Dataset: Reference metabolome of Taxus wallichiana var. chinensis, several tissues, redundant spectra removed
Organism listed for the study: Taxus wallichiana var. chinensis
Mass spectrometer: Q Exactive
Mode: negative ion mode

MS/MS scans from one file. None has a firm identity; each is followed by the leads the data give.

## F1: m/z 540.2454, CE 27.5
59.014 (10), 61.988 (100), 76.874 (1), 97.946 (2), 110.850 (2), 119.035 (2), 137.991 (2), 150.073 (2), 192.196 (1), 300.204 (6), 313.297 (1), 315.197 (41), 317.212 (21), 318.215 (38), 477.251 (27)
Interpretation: Tentative composition C26H38NO11-.
Annotated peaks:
m/z 317.212 C20H29O3-
m/z 315.197 C20H27O3-
m/z 59.014 C2H3O2-

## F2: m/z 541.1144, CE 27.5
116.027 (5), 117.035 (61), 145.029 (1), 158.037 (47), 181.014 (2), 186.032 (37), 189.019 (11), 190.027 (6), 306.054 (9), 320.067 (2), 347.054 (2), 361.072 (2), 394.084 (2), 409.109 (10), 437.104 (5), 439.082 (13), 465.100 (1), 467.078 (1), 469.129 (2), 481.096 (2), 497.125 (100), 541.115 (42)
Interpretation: Likely formula C30H22O10 ([M-H]-, ion C30H21O10-).
Annotated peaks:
m/z 541.115 precursor
m/z 497.125 C29H21O8- loss of CO2
m/z 439.082 C26H15O7-
m/z 437.104 C27H17O6-
m/z 409.109 C26H17O5-
m/z 186.032 C11H6O3-•
m/z 158.037 C10H6O2-•
m/z 117.035 C8H5O-

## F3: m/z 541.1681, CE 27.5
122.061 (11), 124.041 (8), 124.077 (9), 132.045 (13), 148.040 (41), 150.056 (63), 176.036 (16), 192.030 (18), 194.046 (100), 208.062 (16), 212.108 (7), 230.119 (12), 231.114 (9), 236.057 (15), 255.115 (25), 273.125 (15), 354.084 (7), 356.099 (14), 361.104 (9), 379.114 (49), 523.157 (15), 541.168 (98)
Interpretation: Ranked ion formulas (unconfirmed): C23H29N2O13- (100% of fragment height); C15H35N4O13P2- (100% of fragment height). If right, neutral C23H30N2O13, [M-H]-. Assuming C23H29N2O13-: main product ions: 523.157 C23H27N2O12-, 379.114 C17H19N2O8-, 361.104 C17H17N2O7-, 356.099 C15H18NO9-, 354.084 C15H16NO9-, 273.125 C15H17N2O3-, 255.115 C15H15N2O2-, 236.057 C11H10NO5-, 231.114 C13H15N2O2-, 230.119 C14H16NO2-, 212.108 C14H14NO-, 208.062 C10H10NO4-, 194.046 C9H8NO4-, 192.030 C9H6NO4-, 176.036 C9H6NO3-, 150.056 C8H8NO2-, 148.040 C8H6NO2-, 132.045 C8H6NO-, 124.077 C7H10NO-, 124.041 C6H6NO2-, 122.061 C7H8NO-. Neutral losses: H2O to 523.157, C6H10O5 to 379.114.
